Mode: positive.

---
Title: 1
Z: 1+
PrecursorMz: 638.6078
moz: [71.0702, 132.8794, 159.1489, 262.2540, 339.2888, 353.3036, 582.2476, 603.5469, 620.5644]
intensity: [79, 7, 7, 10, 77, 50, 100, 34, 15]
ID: Best ion formula, uncertain: C40H80NO4+. Eluted at 1242 s.

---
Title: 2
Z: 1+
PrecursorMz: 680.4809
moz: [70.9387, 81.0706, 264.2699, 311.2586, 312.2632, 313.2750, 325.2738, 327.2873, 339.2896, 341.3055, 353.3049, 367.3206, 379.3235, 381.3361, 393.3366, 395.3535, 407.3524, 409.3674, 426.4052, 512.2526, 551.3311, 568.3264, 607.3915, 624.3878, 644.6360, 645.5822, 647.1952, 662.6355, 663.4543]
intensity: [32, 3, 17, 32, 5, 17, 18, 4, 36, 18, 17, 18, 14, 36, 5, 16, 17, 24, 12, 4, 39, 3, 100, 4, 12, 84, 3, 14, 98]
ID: Tentatively Tris(2,4-di-tert-butylphenyl)phosphate, CC(C)(C)c1ccc(OP(=O)(Oc2ccc(C(C)(C)C)cc2C(C)(C)C)Oc2ccc(C(C)(C)C)cc2C(C)(C)C)c(C(C)(C)C)c1 (C42H63O4P, [M+NH4]+). Eluted at 1243 s.

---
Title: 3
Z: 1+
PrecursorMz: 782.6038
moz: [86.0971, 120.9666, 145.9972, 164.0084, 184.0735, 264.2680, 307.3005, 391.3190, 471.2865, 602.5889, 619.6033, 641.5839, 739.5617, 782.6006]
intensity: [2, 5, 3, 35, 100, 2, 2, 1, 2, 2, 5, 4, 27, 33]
annotation: [null, null, null, null, null, null, null, null, null, null, "C41H79O3+", null, "C43H80O7P+", "C45H85NO7P+ precursor"]
ID: Best ion formula, uncertain: C45H85NO7P+. A better scan would help confirm this. Estimated probability 0.69. Eluted at 1244 s.

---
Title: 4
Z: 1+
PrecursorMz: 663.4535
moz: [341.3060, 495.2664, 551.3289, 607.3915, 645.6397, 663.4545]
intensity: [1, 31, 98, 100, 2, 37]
annotation: [null, "C30H40O4P+", "C34H48O4P+", "C38H56O4P+", null, "C42H64O4P+ precursor"]
ID: [M+H]+ of C42H63O4P, probably Tris(2,4-di-tert-butylphenyl)phosphate, CC(C)(C)c1ccc(OP(=O)(Oc2ccc(C(C)(C)C)cc2C(C)(C)C)Oc2ccc(C(C)(C)C)cc2C(C)(C)C)c(C(C)(C)C)c1. Likely class: Organic phosphoric acids and derivatives. Estimated probability 0.78. Eluted at 1245 s.
Candidates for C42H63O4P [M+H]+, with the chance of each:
- 78% Tris(2,4-di-tert-butylphenyl)phosphate, CC(C)(C)c1ccc(OP(=O)(Oc2ccc(C(C)(C)C)cc2C(C)(C)C)Oc2ccc(C(C)(C)C)cc2C(C)(C)C)c(C(C)(C)C)c1
- 22% not listed

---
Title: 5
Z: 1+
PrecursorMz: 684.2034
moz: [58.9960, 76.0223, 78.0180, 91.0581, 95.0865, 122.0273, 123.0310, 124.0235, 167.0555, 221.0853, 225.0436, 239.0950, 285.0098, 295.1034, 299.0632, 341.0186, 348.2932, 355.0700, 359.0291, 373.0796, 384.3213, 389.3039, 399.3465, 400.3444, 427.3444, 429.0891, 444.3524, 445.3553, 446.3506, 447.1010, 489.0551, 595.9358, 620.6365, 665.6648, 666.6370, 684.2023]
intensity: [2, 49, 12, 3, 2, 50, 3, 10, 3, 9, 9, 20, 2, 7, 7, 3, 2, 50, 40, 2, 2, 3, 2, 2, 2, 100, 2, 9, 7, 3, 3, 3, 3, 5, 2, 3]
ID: Likely siloxane background ion. A better scan would help confirm this. Estimated probability 0.93. Eluted at 1245 s.

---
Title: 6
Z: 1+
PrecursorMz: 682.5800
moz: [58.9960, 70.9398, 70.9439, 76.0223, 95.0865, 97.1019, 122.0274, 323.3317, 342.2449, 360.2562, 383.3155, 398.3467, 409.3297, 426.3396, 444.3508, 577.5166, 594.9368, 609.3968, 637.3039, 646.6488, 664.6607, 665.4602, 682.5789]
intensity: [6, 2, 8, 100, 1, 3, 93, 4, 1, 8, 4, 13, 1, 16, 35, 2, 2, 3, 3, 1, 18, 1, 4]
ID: Ranked ion formulas (unconfirmed): C41H80NO4S+ (67% of fragment height). Eluted at 1246 s.

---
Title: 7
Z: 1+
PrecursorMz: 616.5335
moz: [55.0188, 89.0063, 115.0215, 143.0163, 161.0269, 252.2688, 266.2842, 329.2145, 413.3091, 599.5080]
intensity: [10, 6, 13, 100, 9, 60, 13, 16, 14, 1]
annotation: ["C3H3O+", "C3H5OS+", "C5H7OS+", "C6H7O2S+", "C6H9O3S+", "C17H34N+", "C18H36N+", "C18H33O3S+", null, null]
ID: Best ion formula, uncertain: C36H74NO4S+. Estimated probability 0.73. Eluted at 1246 s.

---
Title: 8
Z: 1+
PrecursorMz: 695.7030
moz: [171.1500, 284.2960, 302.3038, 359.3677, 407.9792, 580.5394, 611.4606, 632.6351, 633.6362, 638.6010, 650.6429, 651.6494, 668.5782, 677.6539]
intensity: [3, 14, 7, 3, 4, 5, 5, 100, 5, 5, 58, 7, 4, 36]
annotation: [null, "C18H38NO+", null, null, null, null, null, "C42H82NO2+", null, null, "C42H84NO3+", null, null, null]
ID: C44H91N2O3+; most likely C44H87NO3 as [M+NH4]+. No structure assigned. Estimated probability 0.76. Eluted at 1246 s.

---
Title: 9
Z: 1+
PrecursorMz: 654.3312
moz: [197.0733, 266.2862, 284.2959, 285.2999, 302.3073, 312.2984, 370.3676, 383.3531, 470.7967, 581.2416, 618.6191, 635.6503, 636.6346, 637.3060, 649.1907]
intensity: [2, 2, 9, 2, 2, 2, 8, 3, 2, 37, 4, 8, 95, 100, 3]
annotation: [null, null, "C18H38NO+", null, null, null, "C23H48NO2+", null, null, "C29H43O8P2+", null, null, null, "C33H51O8P2+", null]
ID: Tentatively CC(C)(C)c1ccc(OP2(=O)OCC3(CO2)COP(=O)(Oc2ccc(C(C)(C)C)cc2C(C)(C)C)OC3)c(C(C)(C)C)c1 (C33H50O8P2, [M+NH4]+). A better scan would help confirm this. Estimated probability 0.58. Eluted at 1248 s.
Candidates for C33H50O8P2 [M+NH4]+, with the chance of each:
- 58% CC(C)(C)c1ccc(OP2(=O)OCC3(CO2)COP(=O)(Oc2ccc(C(C)(C)C)cc2C(C)(C)C)OC3)c(C(C)(C)C)c1
- 42% not listed

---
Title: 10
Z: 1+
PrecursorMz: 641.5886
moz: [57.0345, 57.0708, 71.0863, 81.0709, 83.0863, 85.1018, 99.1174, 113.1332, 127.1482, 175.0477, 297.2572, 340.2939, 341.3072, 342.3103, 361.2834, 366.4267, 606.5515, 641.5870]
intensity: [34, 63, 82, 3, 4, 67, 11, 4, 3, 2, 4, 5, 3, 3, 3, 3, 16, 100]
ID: Precursor loses H2O + NH3 to 606.5515. Low-mass fragments fit 99.1174 C7H15+, 85.1018 C6H13+. Eluted at 1248 s.

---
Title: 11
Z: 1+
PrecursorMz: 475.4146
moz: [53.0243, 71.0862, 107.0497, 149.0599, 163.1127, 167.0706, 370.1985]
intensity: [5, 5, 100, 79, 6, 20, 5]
annotation: [null, "C5H11+", "C7H7O+", "C9H9O2+", "C11H15O+", "C9H11O3+", null]
ID: [M+H]+ of C31H54O3; probably octadecyl 3-(3-tert-butyl-4-hydroxyphenyl)propanoate, CCCCCCCCCCCCCCCCCCOC(=O)CCc1ccc(O)c(C(C)(C)C)c1 or a near isomer. Likely class: Fatty Acyls. Estimated probability 0.71. Eluted at 1249 s.
Candidates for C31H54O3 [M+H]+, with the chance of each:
- 71% octadecyl 3-(3-tert-butyl-4-hydroxyphenyl)propanoate, CCCCCCCCCCCCCCCCCCOC(=O)CCc1ccc(O)c(C(C)(C)C)c1
- 4% tetradecyl 3-(3,5-ditert-butyl-4-hydroxyphenyl)propanoate, CCCCCCCCCCCCCCOC(=O)CCc1cc(C(C)(C)C)c(O)c(C(C)(C)C)c1
- 25% not listed

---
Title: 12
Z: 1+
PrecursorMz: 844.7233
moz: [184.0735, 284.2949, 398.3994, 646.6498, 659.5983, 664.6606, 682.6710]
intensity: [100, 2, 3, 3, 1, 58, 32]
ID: Precursor loses C6H10O5 to 682.6710, C6H12O6 to 664.6606. Eluted at 1250 s.

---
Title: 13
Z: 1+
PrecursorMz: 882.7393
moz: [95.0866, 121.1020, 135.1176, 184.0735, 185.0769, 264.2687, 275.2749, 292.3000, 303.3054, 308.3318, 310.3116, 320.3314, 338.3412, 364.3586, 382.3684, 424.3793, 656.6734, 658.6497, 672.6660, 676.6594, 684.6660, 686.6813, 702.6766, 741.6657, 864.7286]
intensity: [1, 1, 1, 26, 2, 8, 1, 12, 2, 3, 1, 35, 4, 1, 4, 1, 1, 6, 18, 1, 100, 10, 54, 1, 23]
annotation: [null, null, null, null, null, "C18H34N+", null, "C20H38N+", null, null, null, "C22H42N+", "C22H44NO+", null, null, null, null, "C44H84NO2+", "C45H86NO2+", null, "C46H86NO2+", "C46H88NO2+", "C46H88NO3+", null, "C52H98NO8+"]
ID: Tentatively the lipid HexCer 46:2;O3 (C52H99NO9, [M+H]+). Estimated probability 0.93. Eluted at 1250 s.

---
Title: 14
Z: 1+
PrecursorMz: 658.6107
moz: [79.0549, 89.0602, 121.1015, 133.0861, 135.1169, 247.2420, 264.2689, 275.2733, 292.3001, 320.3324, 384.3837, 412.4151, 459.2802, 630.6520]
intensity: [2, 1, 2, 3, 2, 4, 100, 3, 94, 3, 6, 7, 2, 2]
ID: Ranked ion formulas (unconfirmed): C43H80NO3+ (94% of fragment height). Under C43H80NO3+: main product ions: 412.4151 C26H54NO2+, 384.3837 C24H50NO2+, 292.3001 C20H38N+, 264.2689 C18H34N+, 247.2420 C18H31+. Eluted at 1252 s.

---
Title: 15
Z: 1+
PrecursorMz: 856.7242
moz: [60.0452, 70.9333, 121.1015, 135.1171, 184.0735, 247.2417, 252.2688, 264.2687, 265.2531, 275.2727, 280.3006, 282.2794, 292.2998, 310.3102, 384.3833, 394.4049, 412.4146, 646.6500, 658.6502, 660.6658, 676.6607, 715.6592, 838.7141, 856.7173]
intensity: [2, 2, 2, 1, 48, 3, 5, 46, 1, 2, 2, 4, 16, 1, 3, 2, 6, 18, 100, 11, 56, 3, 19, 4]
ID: Precursor loses H2O to 838.7141, C6H12O6 to 676.6607. Eluted at 1254 s.

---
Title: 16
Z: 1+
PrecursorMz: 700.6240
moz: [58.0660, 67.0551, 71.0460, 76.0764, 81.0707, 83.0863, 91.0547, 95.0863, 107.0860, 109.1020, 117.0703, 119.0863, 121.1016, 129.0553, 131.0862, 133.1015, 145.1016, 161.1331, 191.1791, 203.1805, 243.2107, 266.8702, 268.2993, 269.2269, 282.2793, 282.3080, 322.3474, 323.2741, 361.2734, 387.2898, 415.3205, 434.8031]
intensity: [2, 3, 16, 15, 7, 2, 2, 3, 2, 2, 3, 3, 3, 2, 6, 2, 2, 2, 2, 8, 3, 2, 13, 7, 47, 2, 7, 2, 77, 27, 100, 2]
annotation: [null, null, null, "C3H10NO+", "C6H9+", null, null, null, null, null, null, null, null, null, "C10H11+", null, null, null, null, "C15H23+", null, null, "C18H38N+", "C20H29+", "C18H36NO+", null, "C22H44N+", null, "C23H37O3+", null, "C25H44NaO3+", null]
ID: Likely the lipid Cer 43:2;O3 (C43H83NO4, [M+Na]+). This ion alone may not settle the call. Estimated probability 0.80. Eluted at 1254 s.

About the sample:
Sample origin: Mus musculus
Mass spectrometer: Q Exactive
Run details: genotype: wild type; material: whole brain; extract: chloroform lipid extract, 3x diluted
Title: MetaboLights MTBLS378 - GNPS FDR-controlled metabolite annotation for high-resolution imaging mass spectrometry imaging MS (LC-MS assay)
Tags: GNPS Metabolomics MetaboLights
